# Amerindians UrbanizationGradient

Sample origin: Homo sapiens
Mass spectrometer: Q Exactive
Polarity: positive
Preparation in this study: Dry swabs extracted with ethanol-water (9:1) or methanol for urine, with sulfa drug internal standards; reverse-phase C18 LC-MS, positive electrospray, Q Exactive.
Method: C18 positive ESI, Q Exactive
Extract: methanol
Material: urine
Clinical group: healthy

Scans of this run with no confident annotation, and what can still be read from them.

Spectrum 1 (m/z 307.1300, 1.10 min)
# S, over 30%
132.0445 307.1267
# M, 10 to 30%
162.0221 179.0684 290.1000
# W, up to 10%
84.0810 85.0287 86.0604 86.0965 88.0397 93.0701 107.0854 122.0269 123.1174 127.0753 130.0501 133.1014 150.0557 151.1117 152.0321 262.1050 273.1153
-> Low-mass fragments fit 130.0501 C5H8NO3+, 107.0854 C8H11+, 93.0701 C7H9+, 85.0287 C4H5O2+. Formula candidates: C15H19N2O5+ (73% of fragment height).

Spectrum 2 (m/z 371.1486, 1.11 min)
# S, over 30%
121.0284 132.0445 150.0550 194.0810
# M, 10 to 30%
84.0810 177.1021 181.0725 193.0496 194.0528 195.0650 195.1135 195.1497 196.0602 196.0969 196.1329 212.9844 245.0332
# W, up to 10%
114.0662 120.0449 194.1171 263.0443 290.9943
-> Low-mass fragments fit 114.0662 C4H8N3O+, 84.0810 C5H10N+.

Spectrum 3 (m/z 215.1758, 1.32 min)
# S, over 30%
151.0756 155.0705 180.1385 [C11H18NO+ (H2O + NH3 lost)] 197.1650 [C11H21N2O+ (H2O lost)] 215.1758 [C11H23N2O2+ (precursor)]
# M, 10 to 30%
72.0811 [C4H10N+ (C7H13NO2 lost)] 81.0702 [C6H9+ (C5H14N2O2 lost)] 83.0858 [C6H11+ (C5H12N2O2 lost)] 93.0700 [C7H9+ (C4H14N2O2 lost)] 95.0856 [C7H11+ (C4H12N2O2 lost)] 105.0700 [C8H9+ (C3H14N2O2 lost)] 109.0650 [C7H9O+ (C4H14N2O lost)] 123.0806 [C8H11O+ (C3H12N2O lost)] 126.0914 [C7H12NO+ (C4H11NO lost)] 133.1013 [C10H13+ (CH10N2O2 lost)] 137.0599 137.1326 [C10H17+ (CH6N2O2 lost)] 152.1435 [C10H18N+ (CH5NO2 lost)] 179.0707 197.0814 198.1126
# W, up to 10%
133.0651
-> Ion C11H23N2O2+, likely [M+H]+ of C11H22N2O2; structure open. Confidence 0.80.

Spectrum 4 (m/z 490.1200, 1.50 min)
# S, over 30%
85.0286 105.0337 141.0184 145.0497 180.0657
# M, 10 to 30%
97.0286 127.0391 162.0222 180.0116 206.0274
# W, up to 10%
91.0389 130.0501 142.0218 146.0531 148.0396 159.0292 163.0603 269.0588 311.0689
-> Low-mass fragments fit 130.0501 C5H8NO3+, 127.0391 C6H7O3+, 97.0286 C5H5O2+, 85.0286 C4H5O2+.

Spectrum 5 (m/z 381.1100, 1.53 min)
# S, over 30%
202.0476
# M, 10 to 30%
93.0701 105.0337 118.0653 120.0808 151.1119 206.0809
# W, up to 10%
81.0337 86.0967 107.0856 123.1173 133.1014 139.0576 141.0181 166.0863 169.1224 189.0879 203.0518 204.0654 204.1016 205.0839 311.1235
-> Low-mass fragments fit 151.1119 C10H15O+, 133.1014 C10H13+, 123.1173 C9H15+, 120.0808 C8H10N+, 118.0653 C8H8N+, 107.0856 C8H11+, 93.0701 C7H9+, 86.0967 C5H12N+, 81.0337 C5H5O+. Formula candidates: C17H21N2O6S+ (96% of fragment height).

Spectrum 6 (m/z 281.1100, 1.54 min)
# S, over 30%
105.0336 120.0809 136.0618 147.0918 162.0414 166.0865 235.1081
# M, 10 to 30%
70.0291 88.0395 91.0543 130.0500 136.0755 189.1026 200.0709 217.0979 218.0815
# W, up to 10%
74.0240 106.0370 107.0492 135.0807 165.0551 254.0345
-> Low-mass fragments fit 130.0500 C5H8NO3+, 120.0809 C8H10N+, 107.0492 C7H7O+, 91.0543 C7H7+, 88.0395 C3H6NO2+, 74.0240 C2H4NO2+, 70.0291 C3H4NO+.

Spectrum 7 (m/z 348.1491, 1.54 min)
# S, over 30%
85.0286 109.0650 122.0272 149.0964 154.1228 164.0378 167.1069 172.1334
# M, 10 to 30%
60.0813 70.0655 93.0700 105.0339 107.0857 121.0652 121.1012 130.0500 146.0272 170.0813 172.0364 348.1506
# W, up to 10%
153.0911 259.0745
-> Low-mass fragments fit 154.1228 C9H16NO+, 149.0964 C10H13O+, 130.0500 C5H8NO3+, 121.1012 C9H13+, 121.0652 C8H9O+, 109.0650 C7H9O+, 107.0857 C8H11+, 93.0700 C7H9+, 85.0286 C4H5O2+, 70.0655 C4H8N+, 60.0813 C3H10N+.

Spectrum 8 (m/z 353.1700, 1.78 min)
# S, over 30%
151.0392 [C8H7O3+] 353.1712 [C17H25N2O6+ (precursor)]
# M, 10 to 30%
60.0813 [C3H10N+] 120.0809 [C8H10N+] 166.0865 [C9H12NO2+ (C8H13NO4 lost)] 201.1023 [C12H13N2O+ (C5H12O5 lost)]
# W, up to 10%
84.0811 [C5H10N+] 85.0287 [C4H5O2+] 91.0543 [C7H7+] 95.0856 [C7H11+] 100.0394 [C4H6NO2+] 102.0551 [C4H8NO2+] 130.0500 [C5H8NO3+] 144.1017 [C7H14NO2+] 159.0769 [C6H11N2O3+ (C11H14O3 lost)] 159.1029 177.0545 [C10H9O3+ (C7H16N2O3 lost)] 177.1025 [C10H13N2O+ (C7H12O5 lost)] 178.0865 [C10H12NO2+ (C7H13NO4 lost)] 187.0716 [C7H11N2O4+ (C10H14O2 lost)] 219.1134 [C12H15N2O2+ (C5H10O4 lost)] 335.1605 [C17H23N2O5+ (H2O lost)]
-> Ion C17H25N2O6+, likely [M+H]+ of C17H24N2O6; structure open. A better scan would help confirm this. Confidence 0.72.

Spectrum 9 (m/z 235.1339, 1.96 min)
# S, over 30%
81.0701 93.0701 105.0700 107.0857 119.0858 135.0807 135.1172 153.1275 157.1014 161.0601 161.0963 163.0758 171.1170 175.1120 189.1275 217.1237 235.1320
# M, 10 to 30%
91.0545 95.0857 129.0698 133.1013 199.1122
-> Mass differences fit H2O to 217.1237, CH2O2 to 189.1275, C2H4O2 to 175.1120, CH2O2 + H2O to 171.1170. Low-mass fragments fit 171.1170 C13H15+, 157.1014 C12H13+, 153.1275 C10H17O+, 135.1172 C10H15+, 135.0807 C9H11O+, 133.1013 C10H13+, 129.0698 C10H9+, 119.0858 C9H11+, 107.0857 C8H11+, 105.0700 C8H9+, 95.0857 C7H11+, 93.0701 C7H9+, 91.0545 C7H7+, 81.0701 C6H9+.

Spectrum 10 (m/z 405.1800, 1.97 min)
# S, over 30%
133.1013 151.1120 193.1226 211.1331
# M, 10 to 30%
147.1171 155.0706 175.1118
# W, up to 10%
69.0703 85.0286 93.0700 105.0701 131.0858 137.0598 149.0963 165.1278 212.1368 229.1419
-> Low-mass fragments fit 155.0706 C8H11O3+, 151.1120 C10H15O+, 147.1171 C11H15+, 133.1013 C10H13+. Formula candidates: C16H29N4O6S+ (97% of fragment height).

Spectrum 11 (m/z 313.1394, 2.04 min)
# S, over 30%
85.0286 [C4H5O2+] 109.0650 [C7H9O+] 145.0498 [C6H9O4+ (C8H12N2O2 lost)]
# M, 10 to 30%
81.0701 [C6H9+] 93.0701 [C7H9+] 97.0285 [C5H5O2+] 127.0392 [C6H7O3+ (C8H14N2O3 lost)] 130.0501 [C5H8NO3+ (C9H13NO3 lost)] 135.0805 [C9H11O+ (C5H10N2O5 lost)] 149.0961 [C10H13O+ (C4H8N2O5 lost)] 151.0756 [C9H11O2+ (C5H10N2O4 lost)] 152.0169 153.0915 [C9H13O2+ (C5H8N2O4 lost)] 181.9733 183.9887
# W, up to 10%
69.0339 [C4H5O+] 70.0655 [C4H8N+] 107.0857 [C8H11+] 113.0424 122.0271 141.1022 [C7H13N2O+ (C7H8O5 lost)] 221.0794
-> Best ion formula, uncertain: C14H21N2O6+. Confidence 0.84.
Candidates for C14H17NO6 [M+NH4]+, with the chance of each: Prulaurasin, N#CC(OC1OC(CO)C(O)C(O)C1O)c1ccccc1 (30%); N#CCc1ccc(OC2OC(CO)C(O)C(O)C2O)cc1 (3%); something else (67%)

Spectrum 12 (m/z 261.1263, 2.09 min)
# S, over 30%
84.0810 [C5H10N+ (C6H11NO3S lost)] 126.0915 [C7H12NO+ (C4H9NO2S lost)] 130.0864 [C6H12NO2+ (C5H9NOS lost)] 156.0845 [C8H14NS+ (C3H7NO3 lost)] 172.0970 [C8H14NO3+ (C3H7NS lost)] 261.1264 [C11H21N2O3S+ (precursor)]
# M, 10 to 30%
60.0449 [C2H6NO+] 73.0110 [C3H5S+ (C8H16N2O3 lost)] 85.0650 [C5H9O+ (C6H12N2O2S lost)] 140.1071 [C8H14NO+ (C3H7NO2S lost)] 170.0450 219.1164 [C9H19N2O2S+ (C2H2O lost)] 225.1124 227.1397 [C11H19N2O3+ (H2S lost)]
# W, up to 10%
125.0598 [C7H9O2+ (C4H12N2OS lost)] 129.1023 [C6H13N2O+ (C5H8O2S lost)] 154.0864 [C8H12NO2+ (C3H9NOS lost)] 161.0962 [C11H13O+ (H8N2O2S lost)] 165.0911 [C10H13O2+ (CH8N2OS lost)] 189.0911 189.1235 [C8H17N2O3+ (C3H4S lost)] 207.1017
-> Best ion formula, uncertain: C11H21N2O3S+. Confidence 0.55.

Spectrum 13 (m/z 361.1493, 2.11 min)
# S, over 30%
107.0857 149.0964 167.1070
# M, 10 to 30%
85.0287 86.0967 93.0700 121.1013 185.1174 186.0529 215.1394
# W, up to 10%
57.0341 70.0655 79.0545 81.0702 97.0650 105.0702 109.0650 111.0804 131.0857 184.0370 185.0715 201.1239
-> Mass differences fit C6H8O6 to 185.1174. Low-mass fragments fit 149.0964 C10H13O+, 131.0857 C10H11+, 121.1013 C9H13+, 109.0650 C7H9O+, 107.0857 C8H11+, 105.0702 C8H9+, 97.0650 C6H9O+, 93.0700 C7H9+, 86.0967 C5H12N+, 85.0287 C4H5O2+, 81.0702 C6H9+, 79.0545 C6H7+, 70.0655 C4H8N+, 57.0341 C3H5O+.

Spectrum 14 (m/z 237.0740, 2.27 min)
# S, over 30%
130.0653 237.0737 [C10H14NaO5+ (precursor)]
# M, 10 to 30%
81.0701 [C6H9+ (C4H5NaO5 lost)] 93.0700 [C7H9+ (C3H5NaO5 lost)] 95.0857 [C7H11+ (C3H3NaO5 lost)] 105.0700 [C8H9+ (C2H5NaO5 lost)] 111.0054 [C3H4NaO3+ (C7H10O2 lost)] 131.0855 133.0649 [C9H9O+ (CH5NaO4 lost)] 135.0805 [C9H11O+ (CH3NaO4 lost)] 149.0579 [C7H10NaO2+ (C3H4O3 lost)] 159.1172 173.1327 176.0706 177.0910 177.1275 179.0704 [C10H11O3+ (H3NaO2 lost)] 191.1041 201.1275 219.0993 219.1376
# W, up to 10%
107.0856 [C8H11+ (C2H3NaO5 lost)]
-> Best ion formula, uncertain: C10H14NaO5+. Confidence 0.55.

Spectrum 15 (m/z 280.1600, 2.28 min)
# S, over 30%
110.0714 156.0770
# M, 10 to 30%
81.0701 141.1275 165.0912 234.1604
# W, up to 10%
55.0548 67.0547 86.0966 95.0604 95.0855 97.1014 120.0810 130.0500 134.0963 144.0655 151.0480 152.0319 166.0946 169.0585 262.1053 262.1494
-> Low-mass fragments fit 110.0714 C5H8N3+, 95.0604 C5H7N2+, 55.0548 C4H7+.
